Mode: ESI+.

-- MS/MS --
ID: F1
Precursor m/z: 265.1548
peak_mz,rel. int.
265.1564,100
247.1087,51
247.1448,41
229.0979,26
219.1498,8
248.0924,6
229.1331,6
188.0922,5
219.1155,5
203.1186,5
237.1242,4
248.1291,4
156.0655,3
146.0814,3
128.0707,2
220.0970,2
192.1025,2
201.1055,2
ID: The ion is C14H21N2O3+. This scan alone may not settle the call. tR 172 s.

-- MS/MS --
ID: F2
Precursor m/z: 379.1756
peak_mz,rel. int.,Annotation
379.1759,100,C20H27O7+ precursor
301.1449,82,
241.1229,71,C16H17O2+ (loss of C4H10O5)
361.2028,69,
107.0856,68,C8H11+
119.0857,67,C9H11+
199.1121,63,C14H15O+ (loss of C6H12O6)
227.1076,63,C15H15O2+ (loss of C5H12O5)
145.1014,63,C11H13+
213.1275,62,C15H17O+ (loss of C5H10O6)
255.1387,61,C17H19O2+ (loss of C3H8O5)
105.0700,61,C8H9+
157.1012,60,C12H13+
287.1291,58,C17H19O4+ (loss of C3H8O3)
93.0700,57,C7H9+
361.1654,56,C20H25O6+ (loss of H2O)
301.1810,55,C19H25O3+ (loss of CH2O4)
283.1342,55,C18H19O3+ (loss of C2H8O4)
ID: Likely formula C20H26O7 ([M+H]+, ion C20H27O7+). tR 479 s.

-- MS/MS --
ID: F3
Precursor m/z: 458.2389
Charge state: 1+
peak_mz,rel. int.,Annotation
409.1896,100,
391.1755,95,C21H27O7+ (loss of CH9NO2)
331.1544,80,C19H23O5+ (loss of C3H13NO4)
363.1810,70,C20H27O6+ (loss of C2H9NO3)
109.0650,61,C7H9O+
313.1437,60,C19H21O4+ (loss of C3H15NO5)
359.1491,60,C20H23O6+ (loss of C2H13NO3)
423.2042,59,
107.0856,57,C8H11+
345.1697,55,C20H25O5+ (loss of C2H11NO4)
135.0806,55,C9H11O+
123.0805,55,C8H11O+
119.0856,53,C9H11+
299.1284,53,
229.1229,52,C15H17O2+
349.1653,51,C19H25O6+ (loss of C3H11NO3)
377.1605,49,C20H25O7+ (loss of C2H11NO2)
271.1332,49,
ID: Likely formula C22H32O9 ([M+NH4]+, ion C22H36NO9+). tR 508 s.

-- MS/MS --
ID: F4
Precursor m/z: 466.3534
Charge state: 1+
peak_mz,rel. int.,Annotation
255.2326,100,C16H31O2+
97.0650,49,C6H9O+
117.0548,47,C5H9O3+
89.0599,23,
133.0862,18,
239.1494,15,
109.1012,14,C8H13+
85.1015,10,C6H13+
81.0704,10,C6H9+
95.0857,10,C7H11+
123.1171,10,C9H15+
145.1019,9,C11H13+
109.0655,8,C7H9O+
107.0857,8,C8H11+
267.1444,8,
133.1016,7,C10H13+
159.1172,7,C12H15+
121.1013,7,C9H13+
ID: Likely formula C27H44O5 ([M+NH4]+, ion C27H48NO5+). tR 671 s.

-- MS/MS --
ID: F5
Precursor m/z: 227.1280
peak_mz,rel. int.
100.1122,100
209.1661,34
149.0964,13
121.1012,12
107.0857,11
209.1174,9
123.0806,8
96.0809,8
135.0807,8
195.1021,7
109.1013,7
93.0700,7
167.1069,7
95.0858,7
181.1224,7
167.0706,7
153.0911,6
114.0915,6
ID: Likely formula C12H18O4 ([M+H]+, ion C12H19O4+). Much of the strong signal is not assigned to this ion. tR 815 s.

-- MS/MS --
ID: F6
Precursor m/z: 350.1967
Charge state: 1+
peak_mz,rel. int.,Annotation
350.1961,100,C19H28NO5+ precursor
332.1868,6,C19H26NO4+ (loss of H2O)
332.1526,5,
333.1451,4,
332.1154,3,
277.1192,2,
269.1019,2,
315.1064,2,
279.1233,2,C15H19O5+ (loss of C4H9N)
297.0977,2,
297.1333,2,
251.0914,1,C13H15O5+ (loss of C6H13N)
111.0442,1,C6H7O2+
95.0493,1,C6H7O+
304.1188,1,
83.0494,1,C5H7O+
109.0652,1,C7H9O+
166.1230,1,C10H16NO+ (loss of C9H12O4)
ID: Ion formula probably C19H28NO5+. tR 187 s.

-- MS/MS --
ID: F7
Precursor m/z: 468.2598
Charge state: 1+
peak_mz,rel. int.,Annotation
129.0911,100,C7H13O2+
157.1226,60,C9H17O2+
125.0963,41,C8H13O+
97.1013,24,C7H13+
83.0858,6,C6H11+
97.0649,5,C6H9O+
87.0806,5,C5H11O+
107.0857,4,C8H11+
ID: Likely formula C24H34O8 ([M+NH4]+, ion C24H38NO8+). tR 634 s.

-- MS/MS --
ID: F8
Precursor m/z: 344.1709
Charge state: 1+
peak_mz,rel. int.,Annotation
309.1327,100,
327.1431,57,
291.1222,53,C16H19O5+ (loss of 2 H2O + NH3)
263.1274,51,C15H19O4+ (loss of CH7NO3)
138.1279,44,
231.1019,41,C14H15O3+ (loss of C2H11NO4)
277.1067,40,C15H17O5+ (loss of CH9NO2)
249.1117,40,C14H17O4+ (loss of C2H9NO3)
281.1378,40,
295.1172,32,C15H19O6+ (loss of CH7NO)
245.1176,30,C15H17O3+ (loss of CH9NO4)
203.1068,30,C13H15O2+ (loss of C3H11NO5)
259.0962,24,C15H15O4+ (loss of CH11NO3)
267.1222,23,C14H19O5+ (loss of C2H7NO2)
189.0912,22,C12H13O2+ (loss of C4H13NO5)
221.1172,20,C13H17O3+ (loss of C3H9NO4)
309.0963,20,
217.1224,20,C14H17O2+ (loss of C2H9NO5)
ID: The ion is C16H26NO7+. tR 309 s.

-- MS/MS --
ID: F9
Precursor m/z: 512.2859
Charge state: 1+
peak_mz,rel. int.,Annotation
107.0857,100,C8H11+
95.0856,93,C7H11+
95.0493,93,C6H7O+
109.1014,88,C8H13+
119.0858,88,C9H11+
463.1884,87,
121.1014,87,C9H13+
81.0702,85,C6H9+
135.0807,84,C9H11O+
145.1013,84,C11H13+
109.0650,79,C7H9O+
133.1014,79,C10H13+
93.0700,78,C7H9+
123.0806,73,C8H11O+
159.1172,69,C12H15+
149.0963,67,C10H13O+
173.0961,66,C12H13O+
105.0701,65,C8H9+
ID: Ion formula probably C26H42NO9+. tR 540 s.

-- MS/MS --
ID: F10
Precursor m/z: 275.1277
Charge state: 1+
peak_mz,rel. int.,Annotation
157.0499,100,C7H9O4+ (loss of C9H10)
259.1339,84,
231.1383,73,C15H19O2+ (loss of CO2)
159.1174,64,C12H15+ (loss of C4H4O4)
171.1167,63,C13H15+ (loss of C3H4O4)
217.1219,59,C14H17O2+ (loss of C2H2O2)
105.0700,56,C8H9+ (loss of C8H10O4)
107.0859,54,C8H11+ (loss of C8H8O4)
157.1013,52,C12H13+ (loss of C4H6O4)
173.0967,51,C12H13O+ (loss of C4H6O3)
131.0856,50,C10H11+ (loss of C6H8O4)
189.1274,47,C13H17O+ (loss of C3H2O3)
93.0701,45,C7H9+ (loss of C9H10O4)
213.1278,43,C15H17O+ (loss of CH2O3)
149.0963,42,C10H13O+ (loss of C6H6O3)
259.1697,42,
119.0858,41,C9H11+ (loss of C7H8O4)
145.1016,41,C11H13+ (loss of C5H6O4)
ID: Ion formula probably C16H19O4+. tR 839 s.

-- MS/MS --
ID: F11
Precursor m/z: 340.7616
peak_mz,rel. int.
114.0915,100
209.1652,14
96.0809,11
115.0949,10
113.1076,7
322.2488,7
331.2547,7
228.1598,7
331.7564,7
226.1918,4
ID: Small ions: 114.0915 C6H12NO+, 113.1076 C6H13N2+, 96.0809 C6H10N+. tR 310 s.

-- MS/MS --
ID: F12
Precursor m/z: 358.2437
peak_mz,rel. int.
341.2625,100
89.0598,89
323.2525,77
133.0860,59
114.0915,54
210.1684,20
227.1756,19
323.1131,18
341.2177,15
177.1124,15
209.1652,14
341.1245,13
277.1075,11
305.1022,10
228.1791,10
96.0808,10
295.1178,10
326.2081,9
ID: The ion is C15H36NO8+. tR 221 s.

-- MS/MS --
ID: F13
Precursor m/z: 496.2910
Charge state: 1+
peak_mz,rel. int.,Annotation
157.1226,100,C9H17O2+
125.0962,72,C8H13O+
97.1013,43,C7H13+
83.0858,10,C6H11+
107.0856,5,C8H11+
143.1069,5,C8H15O2+
ID: Ion formula probably C26H42NO8+. This scan alone may not settle the call. tR 645 s.

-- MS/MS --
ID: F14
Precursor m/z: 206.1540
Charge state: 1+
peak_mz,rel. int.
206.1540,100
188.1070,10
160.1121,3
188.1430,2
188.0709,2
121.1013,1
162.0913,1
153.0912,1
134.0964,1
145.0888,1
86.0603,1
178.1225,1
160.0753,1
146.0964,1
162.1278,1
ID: Ion formula probably C13H20NO+. tR 139 s.

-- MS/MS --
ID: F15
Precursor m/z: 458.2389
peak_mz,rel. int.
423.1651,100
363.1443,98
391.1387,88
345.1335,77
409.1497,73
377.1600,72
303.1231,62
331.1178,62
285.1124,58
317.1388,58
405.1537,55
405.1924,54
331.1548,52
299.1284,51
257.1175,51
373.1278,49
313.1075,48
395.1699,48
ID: Likely formula C22H32O9 ([M+NH4]+, ion C22H36NO9+). tR 391 s.

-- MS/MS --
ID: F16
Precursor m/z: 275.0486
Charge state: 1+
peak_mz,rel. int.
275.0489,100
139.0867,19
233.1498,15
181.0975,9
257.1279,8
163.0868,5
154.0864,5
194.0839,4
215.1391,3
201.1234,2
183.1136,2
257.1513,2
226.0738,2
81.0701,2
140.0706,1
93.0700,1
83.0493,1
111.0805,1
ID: Small ions: 93.0700 C7H9+, 83.0493 C5H7O+. tR 178 s.

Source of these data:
Source given for the study: environmental samples
MS platform: Q Exactive
Study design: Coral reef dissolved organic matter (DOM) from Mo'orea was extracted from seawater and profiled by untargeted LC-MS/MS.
Setting: coral reef, Mo'orea
Method: Q Exactive LC-MS/MS, PPL extract
Material: seawater DOM (PPL extract)
Dataset: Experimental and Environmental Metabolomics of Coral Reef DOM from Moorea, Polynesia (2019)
